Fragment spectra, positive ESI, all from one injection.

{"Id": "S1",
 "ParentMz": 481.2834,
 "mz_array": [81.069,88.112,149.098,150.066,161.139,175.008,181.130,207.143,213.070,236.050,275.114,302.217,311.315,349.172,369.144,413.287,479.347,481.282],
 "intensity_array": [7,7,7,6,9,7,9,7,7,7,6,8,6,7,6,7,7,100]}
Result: Tentative composition C30H38N2NaO2+. Another ion of the same compound would help confirm this. Retention time: 9.9 min.

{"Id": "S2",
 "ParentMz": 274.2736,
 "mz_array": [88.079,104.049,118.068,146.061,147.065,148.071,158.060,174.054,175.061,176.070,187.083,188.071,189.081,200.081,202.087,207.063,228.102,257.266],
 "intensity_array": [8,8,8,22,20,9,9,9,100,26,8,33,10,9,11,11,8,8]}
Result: Tentative composition C16H36NO2+. A better scan would help confirm this. Some main peaks are unassigned, so the spectrum may be mixed. Retention time: 10.7 min.

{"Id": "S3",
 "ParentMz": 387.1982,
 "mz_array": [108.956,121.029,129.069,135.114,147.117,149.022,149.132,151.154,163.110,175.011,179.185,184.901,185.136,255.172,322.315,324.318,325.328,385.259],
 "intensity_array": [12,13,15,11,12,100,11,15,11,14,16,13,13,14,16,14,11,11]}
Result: By mass alone: 149.132 C11H17+, 147.117 C11H15+. Retention time: 9.8 min.

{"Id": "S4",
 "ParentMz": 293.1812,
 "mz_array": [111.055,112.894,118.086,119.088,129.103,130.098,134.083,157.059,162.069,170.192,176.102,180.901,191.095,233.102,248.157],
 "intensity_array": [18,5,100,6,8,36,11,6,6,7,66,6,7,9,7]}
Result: By mass alone: 118.086 C5H12NO2+, 111.055 C5H7N2O+. Retention time: 0.3 min.

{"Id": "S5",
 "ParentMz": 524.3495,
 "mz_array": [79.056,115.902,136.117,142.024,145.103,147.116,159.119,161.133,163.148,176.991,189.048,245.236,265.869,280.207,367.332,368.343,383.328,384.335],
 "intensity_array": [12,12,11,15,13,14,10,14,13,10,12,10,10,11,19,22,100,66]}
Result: Mass differences fit C2H8NO4P to 383.328. By mass alone: 163.148 C12H19+, 161.133 C12H17+. Retention time: 7.0 min.

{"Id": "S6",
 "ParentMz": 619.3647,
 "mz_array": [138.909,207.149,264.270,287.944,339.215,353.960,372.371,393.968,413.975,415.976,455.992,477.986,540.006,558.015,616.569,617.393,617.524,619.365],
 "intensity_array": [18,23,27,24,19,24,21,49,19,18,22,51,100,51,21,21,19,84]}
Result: Unassigned. Retention time: 10.8 min.

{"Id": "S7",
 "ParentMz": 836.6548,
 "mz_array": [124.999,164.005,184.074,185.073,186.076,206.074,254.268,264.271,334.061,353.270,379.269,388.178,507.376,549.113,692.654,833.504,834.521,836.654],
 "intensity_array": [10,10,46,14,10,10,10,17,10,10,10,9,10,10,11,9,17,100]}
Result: Tentative composition C49H91NO7P+. Retention time: 9.7 min.

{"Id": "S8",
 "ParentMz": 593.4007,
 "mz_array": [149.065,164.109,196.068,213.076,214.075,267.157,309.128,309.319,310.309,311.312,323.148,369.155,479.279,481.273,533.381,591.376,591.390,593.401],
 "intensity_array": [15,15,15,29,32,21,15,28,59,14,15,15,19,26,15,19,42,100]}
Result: The ion is C32H58NaO8+. A better scan would help confirm this. Retention time: 10.1 min.

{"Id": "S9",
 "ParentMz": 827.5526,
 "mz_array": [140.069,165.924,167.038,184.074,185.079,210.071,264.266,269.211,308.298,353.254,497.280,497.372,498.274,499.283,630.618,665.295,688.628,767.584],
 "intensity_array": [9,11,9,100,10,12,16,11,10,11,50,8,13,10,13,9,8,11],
 "ion": ["","","","C5H15NO4P+","","","","C16H29O3+","","","C25H42N2O6P+","","","","C42H80NO2+ loss of C2NO8P","","",""]}
Result: A weak lead: PC 36:6;O2, C44H76NO10P, [M+NH4]+. Retention time: 8.3 min.

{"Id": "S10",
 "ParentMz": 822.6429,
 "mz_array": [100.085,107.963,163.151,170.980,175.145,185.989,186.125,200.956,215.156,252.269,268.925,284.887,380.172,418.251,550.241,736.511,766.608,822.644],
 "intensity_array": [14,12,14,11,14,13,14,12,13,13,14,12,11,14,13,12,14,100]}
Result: The ion is C46H89NNaO9+. Another ion of the same compound would help confirm this. Retention time: 12.0 min.

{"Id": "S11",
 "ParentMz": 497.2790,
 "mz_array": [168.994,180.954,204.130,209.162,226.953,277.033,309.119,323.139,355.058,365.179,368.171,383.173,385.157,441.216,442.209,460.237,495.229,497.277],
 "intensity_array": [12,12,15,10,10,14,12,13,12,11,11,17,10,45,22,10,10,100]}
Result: Tentative composition C28H43NaO4P+. Another ion of the same compound would help confirm this. Retention time: 8.2 min.

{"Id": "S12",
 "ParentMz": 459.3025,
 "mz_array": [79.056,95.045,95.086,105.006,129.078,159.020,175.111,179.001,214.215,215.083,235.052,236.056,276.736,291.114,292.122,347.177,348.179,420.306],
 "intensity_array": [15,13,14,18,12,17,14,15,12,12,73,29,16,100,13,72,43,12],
 "ion": ["","","C7H11+","","","C6H8O3P+","","","","C10H16O3P+","C12H12O3P+","","","C16H20O3P+ loss of C12H24","","C20H28O3P+ loss of C8H16","",""]}
Result: C28H44O3P+; most likely C28H43O3P as [M+H]+. No structure assigned. Class: Benzene and substituted derivatives. A better scan would help confirm this. Retention time: 9.9 min.
Candidates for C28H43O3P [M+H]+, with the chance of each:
- 44% bis(2,4-ditert-butylphenyl) hydrogen phosphite, CC(C)(C)c1ccc(OP(O)Oc2ccc(C(C)(C)C)cc2C(C)(C)C)c(C(C)(C)C)c1
- 3% bis(3,5-ditert-butylphenyl) hydrogen phosphite, CC(C)(C)c1cc(OP(O)Oc2cc(C(C)(C)C)cc(C(C)(C)C)c2)cc(C(C)(C)C)c1
- 3% bis(3,4-ditert-butylphenyl) hydrogen phosphite, CC(C)(C)c1ccc(OP(O)Oc2ccc(C(C)(C)C)c(C(C)(C)C)c2)cc1C(C)(C)C
- 50% not listed

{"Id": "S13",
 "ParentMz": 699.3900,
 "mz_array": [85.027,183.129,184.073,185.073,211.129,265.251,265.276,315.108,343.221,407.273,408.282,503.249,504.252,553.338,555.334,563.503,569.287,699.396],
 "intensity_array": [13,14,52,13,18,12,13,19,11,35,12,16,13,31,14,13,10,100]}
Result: Formula candidates: C41H52FN4O5+ 0.32. Retention time: 7.2 min.

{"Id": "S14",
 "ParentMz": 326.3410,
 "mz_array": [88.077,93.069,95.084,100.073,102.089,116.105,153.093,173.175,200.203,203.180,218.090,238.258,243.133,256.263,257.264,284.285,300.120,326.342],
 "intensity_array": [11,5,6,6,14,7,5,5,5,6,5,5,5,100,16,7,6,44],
 "ion": ["C4H10NO+","C7H9+","","","","","","","","","","","","C16H34NO+ loss of C5H10","","","","C21H44NO+ (precursor)"]}
Result: [M+H]+ of C21H43NO; a weak lead is amylamine-C16:0, CCCCCCCCCCCCCCCC(=O)NCCCCC or something close to it. Class: Fatty Acyls. Retention time: 9.5 min.
Candidates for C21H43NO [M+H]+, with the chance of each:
- 21% amylamine-C16:0, CCCCCCCCCCCCCCCC(=O)NCCCCC
- 4% N-(3-methylbutyl)hexadecanamide, CCCCCCCCCCCCCCCC(=O)NCCC(C)C
- 75% not listed

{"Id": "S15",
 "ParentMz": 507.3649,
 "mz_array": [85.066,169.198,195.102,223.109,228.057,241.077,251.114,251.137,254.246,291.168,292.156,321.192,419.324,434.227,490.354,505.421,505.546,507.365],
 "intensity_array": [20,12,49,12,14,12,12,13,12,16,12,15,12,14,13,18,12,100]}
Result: By mass alone: 85.066 C5H9O+. Retention time: 9.7 min.

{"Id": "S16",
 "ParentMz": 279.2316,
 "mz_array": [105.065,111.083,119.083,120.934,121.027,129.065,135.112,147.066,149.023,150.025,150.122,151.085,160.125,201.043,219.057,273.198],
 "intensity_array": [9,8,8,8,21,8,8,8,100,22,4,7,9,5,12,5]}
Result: Tentative composition C16H32NaO2+. Another ion of the same compound would help confirm this. Some main peaks are unassigned, so the spectrum may be mixed. Retention time: 7.4 min.

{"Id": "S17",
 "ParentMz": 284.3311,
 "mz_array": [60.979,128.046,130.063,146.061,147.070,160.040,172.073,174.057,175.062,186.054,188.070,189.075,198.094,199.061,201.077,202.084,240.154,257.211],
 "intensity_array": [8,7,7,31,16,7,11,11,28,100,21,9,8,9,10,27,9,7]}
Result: Tentative composition C19H42N+. Some main peaks are unassigned, so the spectrum may be mixed. Retention time: 12.1 min.

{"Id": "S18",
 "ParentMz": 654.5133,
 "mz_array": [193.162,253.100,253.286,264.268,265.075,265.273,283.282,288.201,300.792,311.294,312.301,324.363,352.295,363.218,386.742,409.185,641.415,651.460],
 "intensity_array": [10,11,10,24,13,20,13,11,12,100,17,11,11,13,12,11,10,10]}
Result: Tentative composition C34H72NO10+. Retention time: 9.5 min.

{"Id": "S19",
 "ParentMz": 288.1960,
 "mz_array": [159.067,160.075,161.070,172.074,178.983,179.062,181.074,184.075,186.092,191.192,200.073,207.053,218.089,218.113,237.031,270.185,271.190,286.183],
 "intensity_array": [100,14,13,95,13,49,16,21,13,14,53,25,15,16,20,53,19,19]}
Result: The ion is C18H26NO2+. Some main peaks are unassigned, so the spectrum may be mixed. Retention time: 4.8 min.

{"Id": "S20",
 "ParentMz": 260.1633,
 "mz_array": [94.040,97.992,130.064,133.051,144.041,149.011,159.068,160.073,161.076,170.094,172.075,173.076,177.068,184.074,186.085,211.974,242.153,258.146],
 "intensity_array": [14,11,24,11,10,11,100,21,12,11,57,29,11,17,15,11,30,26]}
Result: C16H22NO2+; most likely C16H21NO2 as [M+H]+. No structure assigned. Retention time: 3.9 min.

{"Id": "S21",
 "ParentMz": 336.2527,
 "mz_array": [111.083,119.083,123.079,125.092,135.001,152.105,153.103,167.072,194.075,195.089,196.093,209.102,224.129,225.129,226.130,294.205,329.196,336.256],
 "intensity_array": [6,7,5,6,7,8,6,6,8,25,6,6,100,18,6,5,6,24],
 "ion": ["","","","","","","","C9H11O3+ loss of C11H23N","","","","","C12H18NO3+ loss of C8H16","","","C17H28NO3+ loss of C3H6","","C20H34NO3+ (precursor)"]}
Result: C20H34NO3+; most likely C20H33NO3 as [M+H]+. No structure assigned. Retention time: 8.4 min.

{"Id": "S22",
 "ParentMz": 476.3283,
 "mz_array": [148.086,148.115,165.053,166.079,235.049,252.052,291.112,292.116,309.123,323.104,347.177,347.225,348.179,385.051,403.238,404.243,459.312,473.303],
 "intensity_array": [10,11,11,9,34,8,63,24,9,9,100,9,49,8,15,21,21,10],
 "ion": ["","","","","","","C18H15N2O2+ loss of C12H27N","","","","C22H23N2O2+ loss of C8H19N","","","","C26H31N2O2+ loss of C4H11N","","",""]}
Result: Tentative composition C30H42N3O2+. Retention time: 9.9 min.

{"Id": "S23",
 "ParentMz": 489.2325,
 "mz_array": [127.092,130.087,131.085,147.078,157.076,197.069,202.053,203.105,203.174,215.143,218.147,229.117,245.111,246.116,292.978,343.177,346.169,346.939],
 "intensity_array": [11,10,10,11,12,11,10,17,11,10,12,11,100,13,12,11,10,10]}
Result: Mass differences fit C6H10O4 to 343.177. By mass alone: 130.087 C6H12NO2+. Retention time: 3.1 min.

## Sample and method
Species named by the depositors: Homo sapiens
Acquired on: maXis
Preparation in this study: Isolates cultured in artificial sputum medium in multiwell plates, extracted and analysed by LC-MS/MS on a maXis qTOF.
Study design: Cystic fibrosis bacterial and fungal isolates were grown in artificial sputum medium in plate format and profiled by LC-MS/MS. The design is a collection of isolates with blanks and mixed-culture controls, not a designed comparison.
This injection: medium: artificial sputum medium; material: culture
Title: CF Strains ASM Media
